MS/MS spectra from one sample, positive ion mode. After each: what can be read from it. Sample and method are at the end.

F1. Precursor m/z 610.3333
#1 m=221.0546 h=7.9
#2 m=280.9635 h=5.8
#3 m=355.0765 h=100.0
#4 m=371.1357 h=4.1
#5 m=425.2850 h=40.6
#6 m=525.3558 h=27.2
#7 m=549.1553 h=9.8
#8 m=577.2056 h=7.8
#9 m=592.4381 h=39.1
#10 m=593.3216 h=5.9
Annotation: Reads as siloxane background ion. A better scan would help confirm this. Confidence 0.93. Observed at 19.8 min.

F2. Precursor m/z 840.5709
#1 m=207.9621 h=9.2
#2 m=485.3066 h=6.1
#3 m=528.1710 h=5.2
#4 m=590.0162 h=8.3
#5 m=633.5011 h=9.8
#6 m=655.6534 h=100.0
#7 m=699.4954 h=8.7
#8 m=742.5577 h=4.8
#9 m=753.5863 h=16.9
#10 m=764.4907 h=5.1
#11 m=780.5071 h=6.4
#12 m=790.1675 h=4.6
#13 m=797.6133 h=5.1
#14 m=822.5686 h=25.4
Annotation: Tentative composition C46H83NO10P+. Some main peaks are unassigned, so the spectrum may be mixed. Observed at 19.8 min.

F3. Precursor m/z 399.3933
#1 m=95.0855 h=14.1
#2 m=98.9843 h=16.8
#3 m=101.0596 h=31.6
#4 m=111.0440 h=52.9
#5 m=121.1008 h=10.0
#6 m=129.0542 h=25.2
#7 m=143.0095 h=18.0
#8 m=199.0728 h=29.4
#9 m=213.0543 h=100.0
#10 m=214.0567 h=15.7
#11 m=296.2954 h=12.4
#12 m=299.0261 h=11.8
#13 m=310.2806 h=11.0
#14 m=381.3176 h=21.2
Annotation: Low-mass fragments fit 129.0542 C6H9O3+, 121.1008 C9H13+, 111.0440 C6H7O2+, 101.0596 C5H9O2+, 95.0855 C7H11+. Observed at 20.1 min.

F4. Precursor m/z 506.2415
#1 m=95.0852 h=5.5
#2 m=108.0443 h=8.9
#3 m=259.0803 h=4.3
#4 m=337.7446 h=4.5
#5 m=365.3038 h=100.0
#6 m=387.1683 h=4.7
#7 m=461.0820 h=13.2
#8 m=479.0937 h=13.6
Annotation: Low-mass fragments fit 108.0443 C6H6NO+, 95.0852 C7H11+. Observed at 20.1 min.

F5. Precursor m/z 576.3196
#1 m=307.1796 h=5.1 <C20H23N2O+>
#2 m=397.2731 h=4.4
#3 m=433.1373 h=4.1
#4 m=513.4386 h=5.8
#5 m=531.2610 h=100.0 <C35H35N2O3+ loss of C2H7N>
#6 m=557.6979 h=5.2
#7 m=558.4717 h=11.4
Annotation: Tentative composition C37H42N3O3+. Confidence 0.53. Observed at 20.4 min.

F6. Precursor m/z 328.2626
#1 m=131.0853 h=5.6 <C10H11+>
#2 m=133.1008 h=4.0 <C10H13+>
#3 m=145.1009 h=4.5 <C11H13+>
#4 m=159.1165 h=5.5 <C12H15+>
#5 m=173.1321 h=6.3 <C13H17+>
#6 m=187.1475 h=4.8 <C14H19+>
#7 m=199.1473 h=4.0 <C15H19+>
#8 m=201.1632 h=4.8 <C15H21+>
#9 m=213.1631 h=5.4 <C16H21+>
#10 m=227.1788 h=7.5 <C17H23+>
#11 m=269.2257 h=14.3 <C20H29+ loss of C2H5NO>
#12 m=293.2255 h=21.0 <C22H29+ loss of H2O + NH3>
#13 m=311.2363 h=58.3 <C22H31O+ loss of NH3>
#14 m=328.2623 h=100.0 <C22H34NO+ precursor>
Annotation: Tentative composition C22H34NO+. Confidence 0.80. Observed at 20.4 min.

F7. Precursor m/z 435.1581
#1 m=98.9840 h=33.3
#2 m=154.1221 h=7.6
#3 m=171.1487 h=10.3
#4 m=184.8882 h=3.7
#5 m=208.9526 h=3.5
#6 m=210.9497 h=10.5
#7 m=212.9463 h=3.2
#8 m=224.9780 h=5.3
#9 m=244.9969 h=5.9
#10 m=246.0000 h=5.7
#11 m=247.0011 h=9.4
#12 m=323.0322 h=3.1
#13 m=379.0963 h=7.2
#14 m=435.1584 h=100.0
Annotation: Mass differences fit C4H8 to 379.0963. Low-mass fragments fit 171.1487 C9H19N2O+, 154.1221 C9H16NO+. Observed at 20.4 min.

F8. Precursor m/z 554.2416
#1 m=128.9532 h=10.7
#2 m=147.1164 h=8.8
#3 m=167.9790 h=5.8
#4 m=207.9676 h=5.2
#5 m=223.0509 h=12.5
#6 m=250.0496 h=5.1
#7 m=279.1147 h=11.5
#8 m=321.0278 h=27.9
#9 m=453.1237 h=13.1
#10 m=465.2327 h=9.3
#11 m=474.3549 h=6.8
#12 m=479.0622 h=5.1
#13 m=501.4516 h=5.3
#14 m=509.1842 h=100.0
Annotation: Mass differences fit C2H7N to 509.1842. Low-mass fragments fit 147.1164 C11H15+. Ranked ion formulas (unconfirmed): C27H42NO7P2+ (81% of fragment height). Observed at 20.6 min.

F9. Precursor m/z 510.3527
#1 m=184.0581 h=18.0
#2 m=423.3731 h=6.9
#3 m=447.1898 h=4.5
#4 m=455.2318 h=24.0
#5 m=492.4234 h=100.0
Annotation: Tentative composition C25H53NO7P+. Some main peaks are unassigned, so the spectrum may be mixed. Observed at 20.8 min.

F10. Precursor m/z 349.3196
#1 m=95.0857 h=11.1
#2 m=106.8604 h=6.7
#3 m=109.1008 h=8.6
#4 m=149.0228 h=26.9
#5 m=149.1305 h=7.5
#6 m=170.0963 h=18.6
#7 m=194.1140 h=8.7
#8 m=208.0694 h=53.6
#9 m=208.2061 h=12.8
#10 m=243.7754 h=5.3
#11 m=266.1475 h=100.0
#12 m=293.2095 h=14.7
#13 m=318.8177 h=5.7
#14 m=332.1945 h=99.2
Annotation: Low-mass fragments fit 109.1008 C8H13+, 95.0857 C7H11+. Observed at 20.8 min.

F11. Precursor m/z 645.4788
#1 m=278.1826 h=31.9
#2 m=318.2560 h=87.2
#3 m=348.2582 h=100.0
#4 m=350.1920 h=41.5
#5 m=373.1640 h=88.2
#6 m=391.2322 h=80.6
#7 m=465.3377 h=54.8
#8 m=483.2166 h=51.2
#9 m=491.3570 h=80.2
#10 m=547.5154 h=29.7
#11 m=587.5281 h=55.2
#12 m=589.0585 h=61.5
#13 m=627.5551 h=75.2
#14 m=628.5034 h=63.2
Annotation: Tentative composition C36H66N2NaO6+. A better scan would help confirm this. Observed at 21.3 min.

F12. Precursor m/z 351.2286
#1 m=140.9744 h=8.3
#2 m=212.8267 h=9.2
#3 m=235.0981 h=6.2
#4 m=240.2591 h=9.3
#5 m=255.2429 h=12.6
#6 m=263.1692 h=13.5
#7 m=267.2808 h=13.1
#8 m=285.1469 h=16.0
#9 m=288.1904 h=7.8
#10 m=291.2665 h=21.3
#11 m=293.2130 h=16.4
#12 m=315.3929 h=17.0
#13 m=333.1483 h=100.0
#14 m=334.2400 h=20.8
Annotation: Tentative composition C22H32NaO2+. Another ion of the same compound would help confirm this. Observed at 21.4 min.

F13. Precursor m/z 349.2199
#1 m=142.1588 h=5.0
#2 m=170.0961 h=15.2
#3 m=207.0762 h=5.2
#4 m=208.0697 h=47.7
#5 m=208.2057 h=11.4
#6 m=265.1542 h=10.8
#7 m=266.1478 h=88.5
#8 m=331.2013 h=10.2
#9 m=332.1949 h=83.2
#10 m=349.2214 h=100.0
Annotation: Mass differences fit NH3 to 332.1949. Low-mass fragments fit 142.1588 C9H20N+. Ranked ion formulas (unconfirmed): C16H30N4NaO3+ (78% of fragment height). Observed at 21.8 min.

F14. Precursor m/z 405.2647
#1 m=178.0415 h=10.0 <C10H9ClN+>
#2 m=184.2055 h=2.7 <C12H26N+>
#3 m=204.0570 h=7.7 <C12H11ClN+>
#4 m=222.0676 h=5.5 <C12H13ClNO+>
#5 m=233.0836 h=41.4 <C13H14ClN2+>
#6 m=306.1978 h=12.6 <C19H29ClN+ loss of C5H9NO>
#7 m=369.2896 h=3.3 <C24H37N2O+ loss of HCl>
#8 m=387.2556 h=58.8 <C24H36ClN2+ loss of H2O>
#9 m=388.2397 h=8.7 <C24H35ClNO+ loss of NH3>
#10 m=405.2663 h=100.0 <C24H38ClN2O+ precursor>
Annotation: Tentative composition C24H38ClN2O+. Confidence 0.59. Observed at 22.1 min.

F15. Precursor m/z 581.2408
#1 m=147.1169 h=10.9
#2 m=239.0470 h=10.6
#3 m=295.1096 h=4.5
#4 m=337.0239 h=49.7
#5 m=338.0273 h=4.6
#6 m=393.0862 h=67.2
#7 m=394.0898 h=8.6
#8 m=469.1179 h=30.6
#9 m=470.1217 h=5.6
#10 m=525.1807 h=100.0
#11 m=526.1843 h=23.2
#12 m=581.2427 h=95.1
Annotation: Mass differences fit C4H8 to 525.1807. Low-mass fragments fit 147.1169 C11H15+. Observed at 22.2 min.

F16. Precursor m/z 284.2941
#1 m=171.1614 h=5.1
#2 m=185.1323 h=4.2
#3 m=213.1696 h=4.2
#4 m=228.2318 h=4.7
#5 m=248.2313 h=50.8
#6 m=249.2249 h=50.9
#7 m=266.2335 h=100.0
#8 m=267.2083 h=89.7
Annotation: Tentative composition C18H38NO+. Some main peaks are unassigned, so the spectrum may be mixed. Observed at 23.5 min.

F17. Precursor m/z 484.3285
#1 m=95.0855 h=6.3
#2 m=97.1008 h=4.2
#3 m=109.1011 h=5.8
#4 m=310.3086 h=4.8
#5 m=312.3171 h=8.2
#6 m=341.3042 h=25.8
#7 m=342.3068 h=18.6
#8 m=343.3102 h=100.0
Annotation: Mass differences fit C2H8NO4P to 343.3102. Low-mass fragments fit 109.1011 C8H13+, 95.0855 C7H11+. Observed at 23.6 min.

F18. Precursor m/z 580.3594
#1 m=439.3323 h=100.0 <C26H48O3P+>
#2 m=525.2124 h=19.7
#3 m=562.3848 h=60.4
Annotation: Ion formula C28H55NO9P+; adduct and structure open. A better scan would help confirm this. Confidence 0.97. Observed at 23.6 min.

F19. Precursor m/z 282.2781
#1 m=95.0854 h=10.5 <C7H11+>
#2 m=97.1010 h=16.2 <C7H13+>
#3 m=109.1010 h=8.2 <C8H13+>
#4 m=111.1167 h=10.8 <C8H15+>
#5 m=114.0911 h=10.7 <C6H12NO+>
#6 m=121.1010 h=7.9 <C9H13+>
#7 m=128.1067 h=10.0 <C7H14NO+>
#8 m=135.1165 h=11.9 <C10H15+>
#9 m=142.1223 h=6.5 <C8H16NO+>
#10 m=149.1322 h=10.5 <C11H17+>
#11 m=163.1477 h=7.3
#12 m=247.2415 h=32.9 <C18H31+ loss of H2O + NH3>
#13 m=265.2521 h=29.9 <C18H33O+ loss of NH3>
#14 m=282.2786 h=100.0 <C18H36NO+ precursor>
Annotation: Tentatively the lipid FA 18:1 amide (C18H35NO, [M+H]+). Confidence 0.53. Observed at 23.7 min.

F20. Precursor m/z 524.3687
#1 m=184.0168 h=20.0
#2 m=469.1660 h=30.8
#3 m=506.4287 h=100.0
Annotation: Tentative composition C26H55NO7P+. Some main peaks are unassigned, so the spectrum may be mixed. Observed at 24.0 min.

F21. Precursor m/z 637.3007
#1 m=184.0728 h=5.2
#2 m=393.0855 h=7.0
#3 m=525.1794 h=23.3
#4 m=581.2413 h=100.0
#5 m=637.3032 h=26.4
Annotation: Mass differences fit C4H8 to 581.2413. Ranked ion formulas (unconfirmed): C33H49O10S+ (100% of fragment height). Observed at 24.2 min.

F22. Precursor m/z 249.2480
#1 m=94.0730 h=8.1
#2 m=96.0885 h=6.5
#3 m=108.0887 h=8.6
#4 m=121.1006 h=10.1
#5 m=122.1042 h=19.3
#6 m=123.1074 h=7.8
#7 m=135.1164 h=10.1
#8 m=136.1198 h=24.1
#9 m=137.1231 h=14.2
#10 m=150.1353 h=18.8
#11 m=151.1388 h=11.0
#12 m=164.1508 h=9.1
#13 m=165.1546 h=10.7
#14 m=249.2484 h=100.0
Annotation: Unknown. Observed at 24.4 min.

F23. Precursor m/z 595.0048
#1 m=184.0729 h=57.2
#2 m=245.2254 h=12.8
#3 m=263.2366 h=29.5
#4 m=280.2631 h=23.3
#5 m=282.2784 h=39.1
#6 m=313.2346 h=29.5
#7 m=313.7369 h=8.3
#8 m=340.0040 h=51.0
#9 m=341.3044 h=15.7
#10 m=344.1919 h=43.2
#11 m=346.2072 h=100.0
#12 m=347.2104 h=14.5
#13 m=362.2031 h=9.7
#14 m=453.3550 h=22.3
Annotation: Not annotated. Observed at 24.5 min.

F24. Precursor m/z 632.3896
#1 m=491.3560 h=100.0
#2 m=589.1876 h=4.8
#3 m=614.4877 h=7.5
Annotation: Ion formula C32H59NO9P+; adduct and structure open. A better scan would help confirm this. Observed at 24.9 min.

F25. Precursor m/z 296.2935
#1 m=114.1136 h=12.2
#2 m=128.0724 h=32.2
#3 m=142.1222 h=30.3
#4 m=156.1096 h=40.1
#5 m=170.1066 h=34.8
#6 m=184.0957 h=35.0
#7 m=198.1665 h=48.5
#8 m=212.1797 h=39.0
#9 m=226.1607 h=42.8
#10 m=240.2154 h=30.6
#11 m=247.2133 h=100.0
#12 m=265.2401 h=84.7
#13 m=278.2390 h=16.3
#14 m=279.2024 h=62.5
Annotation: Tentative composition C19H38NO+. Some main peaks are unassigned, so the spectrum may be mixed. Observed at 25.3 min.

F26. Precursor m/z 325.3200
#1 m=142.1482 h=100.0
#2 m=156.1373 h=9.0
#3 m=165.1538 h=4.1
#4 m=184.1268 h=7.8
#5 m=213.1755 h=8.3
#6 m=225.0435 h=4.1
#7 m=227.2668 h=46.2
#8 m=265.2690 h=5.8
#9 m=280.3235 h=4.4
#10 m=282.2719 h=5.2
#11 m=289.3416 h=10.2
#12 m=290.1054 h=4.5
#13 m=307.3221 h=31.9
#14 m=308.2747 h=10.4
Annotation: Ion formula C20H41N2O+; adduct and structure open. A better scan would help confirm this. Some main peaks are unassigned, so the spectrum may be mixed. Observed at 25.4 min.

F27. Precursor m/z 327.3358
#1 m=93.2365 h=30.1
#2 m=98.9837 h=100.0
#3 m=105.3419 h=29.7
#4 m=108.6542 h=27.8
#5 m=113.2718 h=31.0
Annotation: Ion formula C20H43N2O+; adduct and structure open. A better scan would help confirm this. Observed at 25.5 min.

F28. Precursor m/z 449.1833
#1 m=97.0047 h=8.0 <CH6O3P+>
#2 m=117.0097 h=100.0
#3 m=147.0202 h=45.7 <C5H8O3P+>
#4 m=149.0359 h=15.6 <C5H10O3P+>
#5 m=165.0307 h=34.2 <C5H10O4P+>
#6 m=179.0462 h=15.1 <C6H12O4P+>
#7 m=197.0567 h=14.7
#8 m=213.0071 h=16.5 <C5H11O5P2+>
#9 m=243.0175 h=85.7 <C6H13O6P2+>
#10 m=294.3145 h=21.6
#11 m=295.3183 h=9.3
#12 m=353.1864 h=6.9 <C19H30O4P+ loss of CH5O3P>
#13 m=361.0952 h=12.8 <C15H23O6P2+ loss of C5H12O>
#14 m=417.1581 h=14.5 <C19H31O6P2+ loss of CH4O>
Annotation: Tentative composition C20H35O7P2+. Confidence 0.58. Observed at 25.6 min.

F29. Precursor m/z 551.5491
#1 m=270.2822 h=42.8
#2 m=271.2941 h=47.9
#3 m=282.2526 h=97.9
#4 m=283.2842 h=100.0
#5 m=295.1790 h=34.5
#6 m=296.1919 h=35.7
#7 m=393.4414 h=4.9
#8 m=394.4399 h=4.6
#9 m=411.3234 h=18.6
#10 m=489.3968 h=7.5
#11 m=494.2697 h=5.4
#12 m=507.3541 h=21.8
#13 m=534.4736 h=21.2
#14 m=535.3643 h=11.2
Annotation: Tentative composition C35H71N2O2+. A better scan would help confirm this. Observed at 25.7 min.

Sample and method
Species: Mus musculus
Acquired on: LTQ Orbitrap Velos
Study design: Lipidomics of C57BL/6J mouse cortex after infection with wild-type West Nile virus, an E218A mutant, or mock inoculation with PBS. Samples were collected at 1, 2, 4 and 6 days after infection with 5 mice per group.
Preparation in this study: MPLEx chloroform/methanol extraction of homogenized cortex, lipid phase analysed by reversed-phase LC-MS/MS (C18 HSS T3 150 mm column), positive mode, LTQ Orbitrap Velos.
Treatment: West Nile virus E218A mutant
Strain: C57BL/6J
Extract: MPLEx chloroform/methanol, lipid phase
Method: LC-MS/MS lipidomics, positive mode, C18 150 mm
Time: 4 days
Material: brain cortex
Data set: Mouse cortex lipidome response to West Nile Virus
Keywords: omics, lipidomics, WNV
